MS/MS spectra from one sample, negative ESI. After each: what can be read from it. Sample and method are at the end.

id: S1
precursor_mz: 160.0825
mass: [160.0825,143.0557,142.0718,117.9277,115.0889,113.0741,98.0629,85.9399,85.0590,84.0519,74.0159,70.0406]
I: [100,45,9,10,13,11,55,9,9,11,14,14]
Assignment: Mass differences fit NH3 to 143.0557, H2O to 142.0718. No formula scored well. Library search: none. Retention time: 654 s. Energy setting: 77.

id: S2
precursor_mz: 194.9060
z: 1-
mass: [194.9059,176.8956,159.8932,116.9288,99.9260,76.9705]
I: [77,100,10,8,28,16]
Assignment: Likely inorganic or metal-containing ion. (p = 0.80). Retention time: 654 s. Energy setting: 77.

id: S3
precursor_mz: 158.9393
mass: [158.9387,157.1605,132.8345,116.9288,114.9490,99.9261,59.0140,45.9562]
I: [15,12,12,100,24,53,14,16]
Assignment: Likely inorganic or metal-containing ion. (p = 0.80). Retention time: 654 s. Energy setting: 77.

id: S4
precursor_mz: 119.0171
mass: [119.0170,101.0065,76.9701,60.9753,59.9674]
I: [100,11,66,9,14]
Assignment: Best ion formula, uncertain: C4H7O2S-. Likely class: Sulfonyls. (p = 0.51). Retention time: 654 s. Energy setting: 77.
Assigned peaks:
- 119.0170: C4H7O2S- precursor
- 101.0065: C4H5OS- (H2O lost)
- 76.9701: CHO2S- (C3H6 lost)
- 60.9753: CHOS- (C3H6O lost)

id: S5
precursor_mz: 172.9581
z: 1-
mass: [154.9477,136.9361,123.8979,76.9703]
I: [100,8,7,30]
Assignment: Best ion formula, uncertain: C2H5O5S2-. A better scan would help confirm this. (p = 0.70). Retention time: 655 s. Energy setting: 77.
Assigned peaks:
- 154.9477: C2H3O4S2- (H2O lost)
- 76.9703: CHO2S- (CH4O3S lost)

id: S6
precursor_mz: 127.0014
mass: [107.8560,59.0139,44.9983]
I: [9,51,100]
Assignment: Likely salt cluster ion: C3H4O4Na-. (p = 0.96). Retention time: 655 s. Energy setting: 77.

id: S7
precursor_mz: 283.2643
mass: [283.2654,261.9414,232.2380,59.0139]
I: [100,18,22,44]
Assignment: Likely formula C18H36O2 ([M-H]-, ion C18H35O2-). (p = 0.78). Retention time: 655 s. Energy setting: 77.
Assigned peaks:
- 283.2654: C18H35O2- precursor
- 59.0139: C2H3O2-
Candidates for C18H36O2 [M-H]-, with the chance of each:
- Palmityl acetate, CCCCCCCCCCCCCCCCOC(C)=O (34%)
- something else (66%)

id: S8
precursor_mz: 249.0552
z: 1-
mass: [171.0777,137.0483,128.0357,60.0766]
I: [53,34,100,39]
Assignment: Likely gamma-Glutamylcysteine, NC(CCC(=O)NC(CS)C(=O)O)C(=O)O or a close isomer (C8H14N2O5S, [M-H]-). (p = 0.90). Retention time: 656 s. Energy setting: 77.
Assigned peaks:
- 171.0777: C7H11N2O3- (CH2O2S lost)
- 137.0483: C7H7NO2-•
- 128.0357: C5H6NO3- (C3H7NO2S lost)
Candidates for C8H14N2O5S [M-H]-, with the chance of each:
- gamma-Glutamylcysteine, NC(CCC(=O)NC(CS)C(=O)O)C(=O)O (49%)
- glutamylcysteine, NC(CCC(=O)O)C(=O)NC(CS)C(=O)O (12%)
- Cys-Glu, NC(CS)C(=O)NC(CCC(=O)O)C(=O)O (6%)
- something else (33%)

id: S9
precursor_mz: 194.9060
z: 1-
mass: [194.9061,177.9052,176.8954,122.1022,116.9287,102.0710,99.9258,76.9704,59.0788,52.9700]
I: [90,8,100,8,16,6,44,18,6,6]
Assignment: Likely inorganic or metal-containing ion. (p = 0.80). Retention time: 658 s. Energy setting: 77.

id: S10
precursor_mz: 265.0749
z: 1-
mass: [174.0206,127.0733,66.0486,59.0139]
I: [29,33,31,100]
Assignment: Best ion formula, uncertain: C10H17O6S-. A better scan would help confirm this. (p = 0.83). Retention time: 658 s. Energy setting: 77.
Assigned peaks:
- 59.0139: C2H3O2-

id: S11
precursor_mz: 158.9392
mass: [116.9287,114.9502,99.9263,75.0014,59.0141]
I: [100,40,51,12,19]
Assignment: Likely inorganic or metal-containing ion. (p = 0.80). Retention time: 658 s. Energy setting: 77.

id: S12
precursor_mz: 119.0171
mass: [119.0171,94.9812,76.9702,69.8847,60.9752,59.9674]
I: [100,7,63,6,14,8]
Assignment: Best ion formula, uncertain: C4H7O2S-. (p = 0.51). Retention time: 658 s. Energy setting: 77.
Assigned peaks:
- 119.0171: C4H7O2S- precursor
- 76.9702: CHO2S- (C3H6 lost)
- 60.9752: CHOS- (C3H6O lost)

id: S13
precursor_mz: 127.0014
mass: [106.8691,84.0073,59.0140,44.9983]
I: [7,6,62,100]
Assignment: Likely salt cluster ion: C3H4O4Na-. A better scan would help confirm this. (p = 0.95). Retention time: 658 s. Energy setting: 77.

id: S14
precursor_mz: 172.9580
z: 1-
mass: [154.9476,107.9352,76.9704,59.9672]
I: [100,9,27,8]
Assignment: Best ion formula, uncertain: C2H5O5S2-. A better scan would help confirm this. (p = 0.87). Retention time: 658 s. Energy setting: 77.
Assigned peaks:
- 154.9476: C2H3O4S2- (H2O lost)
- 76.9704: CHO2S- (CH4O3S lost)

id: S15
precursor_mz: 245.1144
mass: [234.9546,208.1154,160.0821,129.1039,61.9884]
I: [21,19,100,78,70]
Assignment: Composition C10H17N2O5-; not identified further. Likely class: Carboxylic acids and derivatives. (p = 0.93). Retention time: 660 s. Energy setting: 77.
Assigned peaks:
- 129.1039: C6H13N2O- (C4H4O4 lost)

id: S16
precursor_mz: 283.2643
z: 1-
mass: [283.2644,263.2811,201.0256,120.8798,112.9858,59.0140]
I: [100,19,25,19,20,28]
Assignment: Likely formula C18H36O2 ([M-H]-, ion C18H35O2-). Retention time: 661 s. Energy setting: 77.

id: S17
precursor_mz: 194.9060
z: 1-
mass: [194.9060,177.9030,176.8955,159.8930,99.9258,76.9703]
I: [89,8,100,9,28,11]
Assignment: Likely inorganic or metal-containing ion. (p = 0.80). Retention time: 661 s. Energy setting: 77.

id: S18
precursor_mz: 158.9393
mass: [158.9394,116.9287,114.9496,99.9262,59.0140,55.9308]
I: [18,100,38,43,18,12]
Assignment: Likely inorganic or metal-containing ion. (p = 0.80). Retention time: 662 s. Energy setting: 77.

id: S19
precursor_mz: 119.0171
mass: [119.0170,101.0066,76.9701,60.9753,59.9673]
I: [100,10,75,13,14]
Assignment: Best ion formula, uncertain: C4H7O2S-. (p = 0.51). Retention time: 662 s. Energy setting: 77.
Assigned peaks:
- 119.0170: C4H7O2S- precursor
- 101.0066: C4H5OS- (H2O lost)
- 76.9701: CHO2S- (C3H6 lost)
- 60.9753: CHOS- (C3H6O lost)

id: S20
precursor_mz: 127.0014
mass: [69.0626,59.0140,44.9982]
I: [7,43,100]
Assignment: Likely salt cluster ion: C3H4O4Na-. A better scan would help confirm this. (p = 0.95). Retention time: 662 s. Energy setting: 77.

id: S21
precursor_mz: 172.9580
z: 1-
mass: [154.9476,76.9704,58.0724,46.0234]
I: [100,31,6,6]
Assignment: Likely inorganic or metal-containing ion. (p = 0.65). Retention time: 662 s. Energy setting: 77.

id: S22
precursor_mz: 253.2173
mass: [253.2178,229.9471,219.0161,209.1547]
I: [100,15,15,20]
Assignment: Likely formula C16H30O2 ([M-H]-, ion C16H29O2-). Retention time: 663 s. Energy setting: 77.

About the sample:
Organism: Escherichia coli
MS platform: Thermo Orbitrap Exploris 240
Strain: clinical isolate
Material: bacterial cell pellet
Time: 0 h
Dose: 4x MIC
Title: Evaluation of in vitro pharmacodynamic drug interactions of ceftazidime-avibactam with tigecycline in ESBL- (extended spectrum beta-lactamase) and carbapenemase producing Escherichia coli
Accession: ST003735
